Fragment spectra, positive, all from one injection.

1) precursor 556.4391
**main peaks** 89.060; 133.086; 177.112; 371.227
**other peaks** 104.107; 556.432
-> Fragment formulas: 371.227 C16H35O9+, 177.112 C8H17O4+, 133.086 C6H13O3+, 89.060 C4H9O2+. [M+NH4]+ of C28H58O9; probably Octaethylene glycol monododecyl ether, CCCCCCCCCCCCOCCOCCOCCOCCOCCOCCOCCOCCO or a near isomer. Likely class: Organooxygen compounds. (p = 0.74). Retention 7.0 min.
Chance of each structure for C28H58O9 [M+NH4]+: Octaethylene glycol monododecyl ether, CCCCCCCCCCCCOCCOCCOCCOCCOCCOCCOCCOCCO, p=0.74 | none of these, p=0.26

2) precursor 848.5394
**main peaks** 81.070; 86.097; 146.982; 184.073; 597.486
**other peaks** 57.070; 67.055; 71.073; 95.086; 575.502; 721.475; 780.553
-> Fragments with one fitting formula: 95.086 C7H11+, 86.097 C5H12N+, 81.070 C6H9+, 67.055 C5H7+. Retention 7.0 min.

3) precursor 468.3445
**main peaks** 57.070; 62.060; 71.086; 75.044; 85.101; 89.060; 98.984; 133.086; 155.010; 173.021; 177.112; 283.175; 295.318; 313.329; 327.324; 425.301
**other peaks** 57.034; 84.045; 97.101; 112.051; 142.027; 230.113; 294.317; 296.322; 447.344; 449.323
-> Peaks explained: 425.301 C21H46O6P+, 75.044 C3H7O2+, 62.060 C2H8NO+. Tentatively the lipid LPE O-18:0 (C23H50NO6P, [M+H]+). (p = 0.58). Retention 7.0 min.

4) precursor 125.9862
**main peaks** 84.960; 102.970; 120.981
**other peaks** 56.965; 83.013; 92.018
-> Likely calcium adduct ion: CaC3H4NO2+. (p = 0.65). Retention 7.0 min.

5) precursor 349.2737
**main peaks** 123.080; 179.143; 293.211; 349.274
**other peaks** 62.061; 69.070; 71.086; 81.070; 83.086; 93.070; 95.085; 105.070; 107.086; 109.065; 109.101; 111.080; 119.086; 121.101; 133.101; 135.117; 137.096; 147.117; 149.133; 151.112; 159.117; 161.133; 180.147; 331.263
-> Losses from the precursor: H2O to 331.263, C4H8 to 293.211. Main product ions: 331.263 C22H35O2+, 293.211 C18H29O3+, 179.143 C12H19O+, 123.080 C8H11O+. C22H37O3+; most likely C22H36O3 as [M+H]+. No structure assigned. (p = 0.76). Retention 7.0 min.
Chance of each structure for C22H36O3 [M+H]+: 12,15-Epoxy-13,14-dimethyleicosa-10,12,14-trienoic acid, CCCCCc1oc(C=CCCCCCCCCC(=O)O)c(C)c1C, p=0.21 | none of these, p=0.79

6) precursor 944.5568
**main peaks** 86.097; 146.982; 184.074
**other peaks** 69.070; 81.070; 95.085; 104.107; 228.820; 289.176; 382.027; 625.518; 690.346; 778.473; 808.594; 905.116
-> Fragments with one fitting formula: 95.085 C7H11+, 86.097 C5H12N+, 81.070 C6H9+. Retention 7.1 min.

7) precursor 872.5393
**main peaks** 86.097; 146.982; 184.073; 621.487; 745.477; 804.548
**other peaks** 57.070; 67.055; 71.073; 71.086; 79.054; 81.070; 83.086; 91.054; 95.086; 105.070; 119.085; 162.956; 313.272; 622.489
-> Fragments with one fitting formula: 95.086 C7H11+, 86.097 C5H12N+, 81.070 C6H9+, 71.086 C5H11+, 67.055 C5H7+. Retention 7.1 min.

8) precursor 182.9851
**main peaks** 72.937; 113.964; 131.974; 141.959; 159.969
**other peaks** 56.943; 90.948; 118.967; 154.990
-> Reads as inorganic or metal-containing ion. (p = 0.80). Retention 7.1 min.

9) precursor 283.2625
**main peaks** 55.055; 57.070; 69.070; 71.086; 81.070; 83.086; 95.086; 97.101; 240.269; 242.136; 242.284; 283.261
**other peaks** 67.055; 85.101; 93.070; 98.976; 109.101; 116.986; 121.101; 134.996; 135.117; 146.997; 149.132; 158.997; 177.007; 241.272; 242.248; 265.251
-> Peaks explained: 97.101 C7H13+, 95.086 C7H11+, 83.086 C6H11+, 71.086 C5H11+, 69.070 C5H9+, 57.070 C4H9+. Composition C18H35O2+; not identified further. (p = 0.93). Retention 7.1 min.

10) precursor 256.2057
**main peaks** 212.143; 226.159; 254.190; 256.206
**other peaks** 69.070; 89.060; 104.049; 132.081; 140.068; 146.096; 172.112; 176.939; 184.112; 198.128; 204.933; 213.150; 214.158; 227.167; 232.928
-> Fragment formulas: 226.159 C16H20N+, 212.143 C15H18N+. Best ion formula, uncertain: C18H26N+. (p = 0.89). Retention 7.1 min.

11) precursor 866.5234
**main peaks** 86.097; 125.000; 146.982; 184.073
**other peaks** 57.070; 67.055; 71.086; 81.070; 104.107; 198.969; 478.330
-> Fragments with one fitting formula: 104.107 C5H14NO+, 86.097 C5H12N+. Retention 7.1 min.

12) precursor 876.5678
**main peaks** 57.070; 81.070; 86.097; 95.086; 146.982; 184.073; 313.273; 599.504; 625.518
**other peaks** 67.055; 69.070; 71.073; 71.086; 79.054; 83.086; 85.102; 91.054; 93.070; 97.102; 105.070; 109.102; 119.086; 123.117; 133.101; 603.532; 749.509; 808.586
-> Fragments with one fitting formula: 109.102 C8H13+, 95.086 C7H11+, 86.097 C5H12N+, 85.102 C6H13+, 81.070 C6H9+, 71.086 C5H11+, 67.055 C5H7+, 57.070 C4H9+. Retention 7.1 min.

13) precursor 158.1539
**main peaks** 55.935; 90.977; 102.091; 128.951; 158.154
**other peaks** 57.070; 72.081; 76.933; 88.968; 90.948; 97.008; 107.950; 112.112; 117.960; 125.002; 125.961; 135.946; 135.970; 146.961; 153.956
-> Losses from the precursor: C4H8 to 102.091. Fragments: 112.112 C7H14N+, 102.091 C5H12NO+, 72.081 C4H10N+, 57.070 C4H9+. C9H20NO+; most likely C9H19NO as [M+H]+. No structure assigned. Retention 7.2 min.

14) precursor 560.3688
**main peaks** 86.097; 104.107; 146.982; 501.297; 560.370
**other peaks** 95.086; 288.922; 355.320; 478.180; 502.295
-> Losses from the precursor: C3H9N to 501.297. Assigned ions: 501.297 C24H47NaO7P+, 104.107 C5H14NO+. Likely the lipid LPC 19:0 (C27H56NO7P, [M+Na]+). (p = 0.89). Retention 7.2 min.

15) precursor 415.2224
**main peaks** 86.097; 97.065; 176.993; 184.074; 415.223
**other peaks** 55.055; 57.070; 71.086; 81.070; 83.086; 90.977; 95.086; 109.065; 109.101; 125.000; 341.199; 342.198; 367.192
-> Fragments with one fitting formula: 109.101 C8H13+, 109.065 C7H9O+, 97.065 C6H9O+, 95.086 C7H11+, 86.097 C5H12N+, 83.086 C6H11+, 81.070 C6H9+, 57.070 C4H9+. Retention 7.2 min.
